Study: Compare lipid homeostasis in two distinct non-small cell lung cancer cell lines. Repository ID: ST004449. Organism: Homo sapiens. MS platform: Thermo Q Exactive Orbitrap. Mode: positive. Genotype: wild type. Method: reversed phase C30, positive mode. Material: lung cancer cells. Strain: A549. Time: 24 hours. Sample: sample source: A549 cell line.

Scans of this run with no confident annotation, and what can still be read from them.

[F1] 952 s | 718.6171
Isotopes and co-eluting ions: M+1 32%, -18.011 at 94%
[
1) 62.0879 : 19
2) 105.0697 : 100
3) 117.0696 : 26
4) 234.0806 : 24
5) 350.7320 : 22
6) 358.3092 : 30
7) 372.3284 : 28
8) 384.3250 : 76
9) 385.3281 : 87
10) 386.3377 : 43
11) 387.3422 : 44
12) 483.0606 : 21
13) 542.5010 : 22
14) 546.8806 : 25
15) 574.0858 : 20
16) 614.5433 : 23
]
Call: Fragments with one fitting formula: 117.0696 C9H9+, 105.0697 C8H9+. No confident formula. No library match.

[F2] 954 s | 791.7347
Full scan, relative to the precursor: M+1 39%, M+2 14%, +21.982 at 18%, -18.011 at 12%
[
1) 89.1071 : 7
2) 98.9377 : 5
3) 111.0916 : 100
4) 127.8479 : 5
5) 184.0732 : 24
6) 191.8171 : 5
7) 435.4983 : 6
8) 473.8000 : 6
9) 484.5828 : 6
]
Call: Fragments with one fitting formula: 111.0916 C6H11N2+, 89.1071 C4H13N2+. No confident formula. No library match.

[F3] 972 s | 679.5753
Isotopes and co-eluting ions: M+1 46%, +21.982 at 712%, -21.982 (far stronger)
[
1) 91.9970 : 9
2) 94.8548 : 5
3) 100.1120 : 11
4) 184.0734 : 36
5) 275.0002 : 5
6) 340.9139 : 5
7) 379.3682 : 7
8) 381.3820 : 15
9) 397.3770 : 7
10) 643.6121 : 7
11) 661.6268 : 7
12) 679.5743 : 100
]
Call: Fragments with one fitting formula: 100.1120 C6H14N+. No confident formula. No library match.

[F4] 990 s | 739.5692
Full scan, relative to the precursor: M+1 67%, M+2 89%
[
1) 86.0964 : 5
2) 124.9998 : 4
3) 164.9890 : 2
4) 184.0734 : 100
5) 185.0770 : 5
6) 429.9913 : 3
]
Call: Fragments with one fitting formula: 86.0964 C5H12N+. Tentative formulas, best first: C40H81N2NaO6P+ (85% of fragment height). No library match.

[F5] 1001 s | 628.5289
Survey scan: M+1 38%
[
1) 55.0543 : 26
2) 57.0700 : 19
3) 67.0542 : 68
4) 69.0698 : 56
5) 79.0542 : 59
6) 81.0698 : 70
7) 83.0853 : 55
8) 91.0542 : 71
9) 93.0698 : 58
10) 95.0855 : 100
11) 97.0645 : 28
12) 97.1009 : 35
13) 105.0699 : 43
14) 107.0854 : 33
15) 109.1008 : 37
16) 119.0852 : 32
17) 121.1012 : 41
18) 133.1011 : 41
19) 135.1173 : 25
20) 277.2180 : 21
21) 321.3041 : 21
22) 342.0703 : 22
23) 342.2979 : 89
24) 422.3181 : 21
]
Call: Fragments with one fitting formula: 135.1173 C10H15+, 133.1011 C10H13+, 121.1012 C9H13+, 119.0852 C9H11+, 109.1008 C8H13+, 107.0854 C8H11+, 105.0699 C8H9+, 97.1009 C7H13+, 95.0855 C7H11+, 93.0698 C7H9+, 91.0542 C7H7+, 83.0853 C6H11+, 81.0698 C6H9+, 79.0542 C6H7+, 69.0698 C5H9+, 67.0542 C5H7+, 57.0700 C4H9+, 55.0543 C4H7+. No confident formula. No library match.

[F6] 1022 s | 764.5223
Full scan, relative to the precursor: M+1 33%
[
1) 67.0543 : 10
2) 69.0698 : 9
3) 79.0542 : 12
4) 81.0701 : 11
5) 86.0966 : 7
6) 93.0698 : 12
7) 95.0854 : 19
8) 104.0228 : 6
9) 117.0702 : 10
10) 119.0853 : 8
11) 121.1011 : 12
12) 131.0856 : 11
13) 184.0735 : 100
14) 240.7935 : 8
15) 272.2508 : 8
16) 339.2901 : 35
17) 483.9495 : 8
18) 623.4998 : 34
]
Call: Composition C43H75NO8P+; not identified further. A better scan would help confirm this.
Fragment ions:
  339.2901 C21H39O3+
  184.0735 C5H15NO4P+
  131.0856 C10H11+
  121.1011 C9H13+
  119.0853 C9H11+
  117.0702 C9H9+
  95.0854 C7H11+
  93.0698 C7H9+
  86.0966 C5H12N+
  81.0701 C6H9+
  79.0542 C6H7+
  69.0698 C5H9+
  67.0543 C5H7+

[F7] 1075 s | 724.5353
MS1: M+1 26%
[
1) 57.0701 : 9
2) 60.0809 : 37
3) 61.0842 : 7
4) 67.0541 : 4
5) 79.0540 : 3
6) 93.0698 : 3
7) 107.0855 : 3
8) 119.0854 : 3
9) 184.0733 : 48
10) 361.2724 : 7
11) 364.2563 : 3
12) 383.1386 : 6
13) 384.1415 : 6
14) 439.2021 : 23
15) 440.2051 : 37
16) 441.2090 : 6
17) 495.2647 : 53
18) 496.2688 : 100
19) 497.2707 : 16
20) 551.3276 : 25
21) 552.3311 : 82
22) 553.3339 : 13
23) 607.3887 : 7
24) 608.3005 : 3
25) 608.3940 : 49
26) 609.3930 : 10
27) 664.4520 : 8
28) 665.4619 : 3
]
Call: Fragments with one fitting formula: 60.0809 C3H10N+, 57.0701 C4H9+. No confident formula. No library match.

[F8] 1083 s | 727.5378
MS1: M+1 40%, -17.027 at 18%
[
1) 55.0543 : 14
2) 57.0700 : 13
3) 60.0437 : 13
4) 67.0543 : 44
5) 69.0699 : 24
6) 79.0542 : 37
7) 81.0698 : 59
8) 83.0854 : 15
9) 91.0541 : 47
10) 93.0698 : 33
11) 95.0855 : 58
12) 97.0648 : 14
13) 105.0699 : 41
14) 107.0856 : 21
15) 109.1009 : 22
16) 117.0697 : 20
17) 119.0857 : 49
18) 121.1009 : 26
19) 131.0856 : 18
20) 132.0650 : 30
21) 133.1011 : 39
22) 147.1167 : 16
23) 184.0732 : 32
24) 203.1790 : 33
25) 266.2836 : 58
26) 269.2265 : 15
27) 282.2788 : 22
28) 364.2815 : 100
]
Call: Tentative formulas, best first: C40H76N2O7P+ (100% of fragment height). Assuming C40H76N2O7P+: main product ions: 282.2788 C18H36NO+, 269.2265 C20H29+, 266.2836 C18H36N+, 203.1790 C15H23+, 184.0732 C5H15NO4P+, 147.1167 C11H15+, 133.1011 C10H13+, 132.0650 C5H10NO3+, 131.0856 C10H11+, 121.1009 C9H13+, 119.0857 C9H11+, 117.0697 C9H9+, 109.1009 C8H13+, 107.0856 C8H11+, 105.0699 C8H9+, 97.0648 C6H9O+, 95.0855 C7H11+, 93.0698 C7H9+, 91.0541 C7H7+, 83.0854 C6H11+, 81.0698 C6H9+, 79.0542 C6H7+, 69.0699 C5H9+, 67.0543 C5H7+, 60.0437 C2H6NO+, 57.0700 C4H9+, 55.0543 C4H7+. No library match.

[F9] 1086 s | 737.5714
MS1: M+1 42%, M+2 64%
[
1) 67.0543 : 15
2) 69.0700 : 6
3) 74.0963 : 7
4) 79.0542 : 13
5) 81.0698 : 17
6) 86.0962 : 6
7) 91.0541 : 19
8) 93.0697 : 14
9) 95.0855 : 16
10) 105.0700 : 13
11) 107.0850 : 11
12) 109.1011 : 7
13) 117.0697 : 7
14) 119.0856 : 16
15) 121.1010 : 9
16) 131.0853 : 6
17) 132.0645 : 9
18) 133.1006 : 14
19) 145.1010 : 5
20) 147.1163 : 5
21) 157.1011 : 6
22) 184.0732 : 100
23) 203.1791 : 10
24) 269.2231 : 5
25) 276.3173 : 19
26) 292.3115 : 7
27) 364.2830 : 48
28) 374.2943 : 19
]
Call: Fragments with one fitting formula: 157.1011 C12H13+, 147.1163 C11H15+, 145.1010 C11H13+, 133.1006 C10H13+, 131.0853 C10H11+, 121.1010 C9H13+, 119.0856 C9H11+, 117.0697 C9H9+, 109.1011 C8H13+, 107.0850 C8H11+, 105.0700 C8H9+, 95.0855 C7H11+, 93.0697 C7H9+, 91.0541 C7H7+, 86.0962 C5H12N+, 81.0698 C6H9+, 79.0542 C6H7+, 74.0963 C4H12N+, 69.0700 C5H9+, 67.0543 C5H7+. No confident formula. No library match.

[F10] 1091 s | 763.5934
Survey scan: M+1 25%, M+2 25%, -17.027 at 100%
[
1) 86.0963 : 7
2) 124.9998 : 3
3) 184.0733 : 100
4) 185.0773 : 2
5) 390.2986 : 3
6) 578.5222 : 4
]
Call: Tentative composition C41H84N2O8P+.
Fragment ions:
  184.0733 C5H15NO4P+
  86.0963 C5H12N+

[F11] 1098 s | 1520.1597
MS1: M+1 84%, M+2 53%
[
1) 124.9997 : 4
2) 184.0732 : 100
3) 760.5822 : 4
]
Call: Probably PC 34:1, C42H82NO8P, as [2M+H]+. This ion alone may not settle the call.
Fragment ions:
  184.0732 C5H15NO4P+
  124.9997 C2H6O4P+

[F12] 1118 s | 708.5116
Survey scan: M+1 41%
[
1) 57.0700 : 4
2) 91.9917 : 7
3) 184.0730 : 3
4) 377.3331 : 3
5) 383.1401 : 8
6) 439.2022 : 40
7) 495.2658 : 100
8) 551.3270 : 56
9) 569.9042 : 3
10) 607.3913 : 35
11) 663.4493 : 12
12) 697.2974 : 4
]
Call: Tentative formulas, best first: C44H71NO4P+ (87% of fragment height). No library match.

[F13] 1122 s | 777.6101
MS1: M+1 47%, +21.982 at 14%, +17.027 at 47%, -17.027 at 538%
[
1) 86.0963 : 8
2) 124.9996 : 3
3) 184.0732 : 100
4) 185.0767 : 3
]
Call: Tentative composition C42H86N2O8P+. This ion alone may not settle the call.
Fragment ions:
  184.0732 C5H15NO4P+
  86.0963 C5H12N+

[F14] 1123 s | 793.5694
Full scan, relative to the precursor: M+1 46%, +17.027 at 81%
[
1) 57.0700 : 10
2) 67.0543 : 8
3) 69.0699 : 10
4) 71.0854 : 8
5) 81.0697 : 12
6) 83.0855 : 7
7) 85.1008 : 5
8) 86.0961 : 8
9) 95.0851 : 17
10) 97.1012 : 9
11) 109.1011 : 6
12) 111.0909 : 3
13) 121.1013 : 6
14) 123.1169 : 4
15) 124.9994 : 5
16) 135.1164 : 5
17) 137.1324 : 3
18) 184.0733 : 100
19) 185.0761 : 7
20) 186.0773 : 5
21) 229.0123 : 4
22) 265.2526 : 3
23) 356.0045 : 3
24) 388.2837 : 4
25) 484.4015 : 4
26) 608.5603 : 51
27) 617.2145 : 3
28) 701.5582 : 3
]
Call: Probably PS 35:1, C41H78NO10P, as [M+NH4]+.
Fragment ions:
  608.5603 C38H74NO4+
  388.2837 C24H38NO3+
  184.0733 C5H15NO4P+
  135.1164 C10H15+
  124.9994 C2H6O4P+
  123.1169 C9H15+
  121.1013 C9H13+
  109.1011 C8H13+
  97.1012 C7H13+
  95.0851 C7H11+
  86.0961 C5H12N+
  85.1008 C6H13+
  83.0855 C6H11+
  81.0697 C6H9+
  71.0854 C5H11+
  69.0699 C5H9+
  67.0543 C5H7+
  57.0700 C4H9+

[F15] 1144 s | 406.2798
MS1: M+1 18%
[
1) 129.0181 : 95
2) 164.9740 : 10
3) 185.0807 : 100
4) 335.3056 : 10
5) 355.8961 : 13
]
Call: Tentative composition C20H40NO7+. A better scan would help confirm this.
Fragment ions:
  185.0807 C9H13O4+
  129.0181 C5H5O4+

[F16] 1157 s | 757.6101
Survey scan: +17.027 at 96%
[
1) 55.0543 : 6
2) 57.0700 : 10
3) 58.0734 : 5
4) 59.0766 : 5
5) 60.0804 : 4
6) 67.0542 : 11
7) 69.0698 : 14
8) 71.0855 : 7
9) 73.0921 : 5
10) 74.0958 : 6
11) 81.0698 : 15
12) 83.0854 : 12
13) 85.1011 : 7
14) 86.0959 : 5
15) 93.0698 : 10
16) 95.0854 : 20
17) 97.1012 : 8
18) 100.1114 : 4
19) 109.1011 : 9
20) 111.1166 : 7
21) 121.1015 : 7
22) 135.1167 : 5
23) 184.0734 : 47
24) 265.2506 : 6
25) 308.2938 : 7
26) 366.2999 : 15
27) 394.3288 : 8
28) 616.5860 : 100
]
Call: Fragments with one fitting formula: 121.1015 C9H13+, 111.1166 C8H15+, 109.1011 C8H13+, 97.1012 C7H13+, 95.0854 C7H11+, 93.0698 C7H9+, 86.0959 C5H12N+, 85.1011 C6H13+, 83.0854 C6H11+, 81.0698 C6H9+, 74.0958 C4H12N+, 71.0855 C5H11+, 69.0698 C5H9+, 67.0542 C5H7+, 57.0700 C4H9+, 55.0543 C4H7+. No confident formula. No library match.

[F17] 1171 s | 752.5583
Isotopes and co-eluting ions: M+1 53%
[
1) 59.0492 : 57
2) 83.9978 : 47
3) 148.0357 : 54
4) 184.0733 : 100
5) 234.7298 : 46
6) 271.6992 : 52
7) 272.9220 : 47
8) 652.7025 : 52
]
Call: Tentative composition C43H79NO7P+.

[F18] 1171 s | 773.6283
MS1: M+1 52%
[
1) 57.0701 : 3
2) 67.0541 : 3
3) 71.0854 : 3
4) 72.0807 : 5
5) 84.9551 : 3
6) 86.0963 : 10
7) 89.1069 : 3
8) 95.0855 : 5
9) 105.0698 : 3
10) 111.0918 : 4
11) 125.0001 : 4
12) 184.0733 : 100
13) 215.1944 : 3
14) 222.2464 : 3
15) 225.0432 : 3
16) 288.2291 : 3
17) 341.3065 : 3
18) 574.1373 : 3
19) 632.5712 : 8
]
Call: Fragments with one fitting formula: 86.0963 C5H12N+, 72.0807 C4H10N+. No confident formula. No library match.

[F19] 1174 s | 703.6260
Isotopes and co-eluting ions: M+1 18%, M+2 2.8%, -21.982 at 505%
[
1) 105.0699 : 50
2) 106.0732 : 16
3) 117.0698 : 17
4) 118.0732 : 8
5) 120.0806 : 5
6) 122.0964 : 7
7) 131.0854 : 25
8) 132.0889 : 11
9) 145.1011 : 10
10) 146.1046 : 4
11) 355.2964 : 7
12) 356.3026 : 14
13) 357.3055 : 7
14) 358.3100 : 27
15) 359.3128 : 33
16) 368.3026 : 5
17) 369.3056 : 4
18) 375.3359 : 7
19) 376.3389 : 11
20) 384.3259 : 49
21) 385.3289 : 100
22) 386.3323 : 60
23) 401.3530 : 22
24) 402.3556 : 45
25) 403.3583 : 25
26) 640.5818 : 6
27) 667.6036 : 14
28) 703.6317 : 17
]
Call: Mass differences fit 2 H2O to 667.6036. Fragments with one fitting formula: 145.1011 C11H13+, 131.0854 C10H11+, 122.0964 C8H12N+, 117.0698 C9H9+, 105.0699 C8H9+. No confident formula. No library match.
